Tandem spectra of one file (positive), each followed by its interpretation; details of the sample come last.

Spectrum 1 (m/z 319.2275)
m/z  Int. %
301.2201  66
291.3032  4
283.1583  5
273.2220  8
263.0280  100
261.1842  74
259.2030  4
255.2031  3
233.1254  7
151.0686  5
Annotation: Ion formula probably C20H31O3+. RT 316 s.

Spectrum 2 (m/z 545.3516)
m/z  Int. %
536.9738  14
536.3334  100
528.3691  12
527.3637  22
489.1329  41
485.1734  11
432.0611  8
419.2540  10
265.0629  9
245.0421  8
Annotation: Ion formula probably C31H50N2O4P+. Another ion of the same compound would help confirm this. Some main peaks are unassigned, so the spectrum may be mixed. RT 317 s.

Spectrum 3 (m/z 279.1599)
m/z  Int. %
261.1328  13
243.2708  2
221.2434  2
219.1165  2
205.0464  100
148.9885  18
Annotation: The ion is C16H23O4+. This scan alone may not settle the call. Some main peaks are unassigned, so the spectrum may be mixed. RT 318 s.

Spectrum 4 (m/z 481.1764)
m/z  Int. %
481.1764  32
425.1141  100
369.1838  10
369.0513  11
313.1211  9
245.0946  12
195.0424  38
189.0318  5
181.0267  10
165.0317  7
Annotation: Neutral losses: C4H8 to 425.1141. Ranked ion formulas (unconfirmed): C20H35O9P2+ (100% of fragment height). RT 318 s.

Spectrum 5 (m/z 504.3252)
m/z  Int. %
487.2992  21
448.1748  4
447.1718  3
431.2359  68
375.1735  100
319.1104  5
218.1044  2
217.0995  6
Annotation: Ion formula probably C29H47NO4P+. RT 320 s.
Peaks:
  487.2992: C29H44O4P+ (NH3 lost)
  431.2359: C25H36O4P+ (C4H11N lost)
  375.1735: C21H28O4P+
  319.1104: C17H20O4P+
  217.0995: C10H18O3P+
Ranked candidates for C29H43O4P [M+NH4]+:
  CC(C)(C)c1cc2c(c(C(C)(C)C)c1)OP(=O)(O)Oc1c(cc(C(C)(C)C)cc1C(C)(C)C)C2 0.47
  not listed 0.53

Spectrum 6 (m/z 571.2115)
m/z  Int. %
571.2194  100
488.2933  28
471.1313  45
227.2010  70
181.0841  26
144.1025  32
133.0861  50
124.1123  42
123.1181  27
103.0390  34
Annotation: By mass alone: 144.1025 C7H14NO2+, 133.0861 C6H13O3+, 124.1123 C8H14N+, 103.0390 C4H7O3+. Commonly read as 133.0861 (polyethylene glycol unit), though other structures fit. RT 325 s.

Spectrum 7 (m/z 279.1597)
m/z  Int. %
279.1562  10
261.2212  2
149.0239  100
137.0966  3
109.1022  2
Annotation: [M+H]+ of C16H22O4; a weak lead is Dibutyl phthalate, CCCCOC(=O)c1ccccc1C(=O)OCCCC or something close to it. Likely class: Benzene and substituted derivatives. RT 329 s.
Peaks:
  149.0239: C8H5O3+
Ranked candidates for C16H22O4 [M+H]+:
  Dibutyl phthalate, CCCCOC(=O)c1ccccc1C(=O)OCCCC 0.51
  Diisobutyl phthalate, CC(C)COC(=O)c1ccccc1C(=O)OCC(C)C 0.07
  MEHP, CCCCC(CC)COC(=O)c1ccccc1C(=O)O 0.05
  not listed 0.37

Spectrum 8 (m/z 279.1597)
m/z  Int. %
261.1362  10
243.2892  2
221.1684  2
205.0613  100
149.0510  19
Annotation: Ion formula probably C16H23O4+. This scan alone may not settle the call. Some main peaks are unassigned, so the spectrum may be mixed. RT 329 s.

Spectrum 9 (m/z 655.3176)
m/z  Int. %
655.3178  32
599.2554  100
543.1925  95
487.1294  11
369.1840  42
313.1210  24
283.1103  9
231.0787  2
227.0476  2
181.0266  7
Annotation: Neutral losses: C4H8 to 599.2554. Ranked ion formulas (unconfirmed): C40H44N2NaO5+ (100% of fragment height). RT 330 s.

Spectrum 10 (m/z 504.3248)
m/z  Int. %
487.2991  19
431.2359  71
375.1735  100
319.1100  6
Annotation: Ion formula probably C29H47NO4P+. RT 332 s.
Peaks:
  487.2991: C29H44O4P+ (NH3 lost)
  431.2359: C25H36O4P+ (C4H11N lost)
  375.1735: C21H28O4P+
  319.1100: C17H20O4P+
Ranked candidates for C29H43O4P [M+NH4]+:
  CC(C)(C)c1cc2c(c(C(C)(C)C)c1)OP(=O)(O)Oc1c(cc(C(C)(C)C)cc1C(C)(C)C)C2 0.47
  not listed 0.53

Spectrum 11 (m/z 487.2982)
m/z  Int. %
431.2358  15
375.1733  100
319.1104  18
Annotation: [M+H]+ of C29H43O4P; best candidate, uncertain: CC(C)(C)c1cc2c(c(C(C)(C)C)c1)OP(=O)(O)Oc1c(cc(C(C)(C)C)cc1C(C)(C)C)C2. Likely class: Organic phosphoric acids and derivatives. RT 335 s.
Peaks:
  431.2358: C25H36O4P+ (C4H8 lost)
  375.1733: C21H28O4P+
  319.1104: C17H20O4P+
Ranked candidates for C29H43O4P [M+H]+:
  CC(C)(C)c1cc2c(c(C(C)(C)C)c1)OP(=O)(O)Oc1c(cc(C(C)(C)C)cc1C(C)(C)C)C2 0.54
  CC(C)(C)c1ccc2c(C(C)(C)C)c1Cc1c(C(C)(C)C)ccc(c1C(C)(C)C)OP(=O)(O)O2 0.04
  COP1(=O)Oc2c(cc(C(C)(C)C)cc2C(C)(C)C)-c2cc(C(C)(C)C)cc(C(C)(C)C)c2O1 0.04
  CC(C)(C)c1cc2c(c(C(C)(C)C)c1)Cc1c(cc(C(C)(C)C)cc1C(C)(C)C)OP(=O)(O)O2 0.04
  not listed 0.34

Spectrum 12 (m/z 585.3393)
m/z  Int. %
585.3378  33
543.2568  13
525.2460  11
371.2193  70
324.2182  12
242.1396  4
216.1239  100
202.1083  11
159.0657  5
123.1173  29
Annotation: By mass alone: 123.1173 C9H15+. Ranked ion formulas (unconfirmed): C29H49N2O10+ (83% of fragment height). RT 336 s.

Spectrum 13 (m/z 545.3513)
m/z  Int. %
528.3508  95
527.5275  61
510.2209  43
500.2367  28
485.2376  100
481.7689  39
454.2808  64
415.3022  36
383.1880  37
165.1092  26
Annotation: Ion formula probably C31H50N2O4P+. Another ion of the same compound would help confirm this. RT 339 s.

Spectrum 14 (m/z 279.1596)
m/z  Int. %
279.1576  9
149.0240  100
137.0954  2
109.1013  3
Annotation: [M+H]+ of C16H22O4; a weak lead is Dibutyl phthalate, CCCCOC(=O)c1ccccc1C(=O)OCCCC or something close to it. RT 339 s.
Peaks:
  279.1576: precursor
  149.0240: C8H5O3+
Ranked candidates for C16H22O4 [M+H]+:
  Dibutyl phthalate, CCCCOC(=O)c1ccccc1C(=O)OCCCC 0.52
  Diisobutyl phthalate, CC(C)COC(=O)c1ccccc1C(=O)OCC(C)C 0.07
  MEHP, CCCCC(CC)COC(=O)c1ccccc1C(=O)O 0.05
  not listed 0.36

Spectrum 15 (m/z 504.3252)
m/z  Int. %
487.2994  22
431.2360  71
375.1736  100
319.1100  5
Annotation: Ion formula probably C29H47NO4P+. RT 341 s.
Peaks:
  487.2994: C29H44O4P+ (NH3 lost)
  431.2360: C25H36O4P+ (C4H11N lost)
  375.1736: C21H28O4P+
  319.1100: C17H20O4P+
Ranked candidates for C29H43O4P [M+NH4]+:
  CC(C)(C)c1cc2c(c(C(C)(C)C)c1)OP(=O)(O)Oc1c(cc(C(C)(C)C)cc1C(C)(C)C)C2 0.47
  not listed 0.53

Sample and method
Source: Homo sapiens
MS platform: LTQ Velos ETD
Study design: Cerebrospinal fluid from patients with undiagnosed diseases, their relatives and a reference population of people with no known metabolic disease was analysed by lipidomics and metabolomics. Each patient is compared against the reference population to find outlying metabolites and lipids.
Material: cerebrospinal fluid
Method: LC-MS/MS lipidomics, positive mode
Clinical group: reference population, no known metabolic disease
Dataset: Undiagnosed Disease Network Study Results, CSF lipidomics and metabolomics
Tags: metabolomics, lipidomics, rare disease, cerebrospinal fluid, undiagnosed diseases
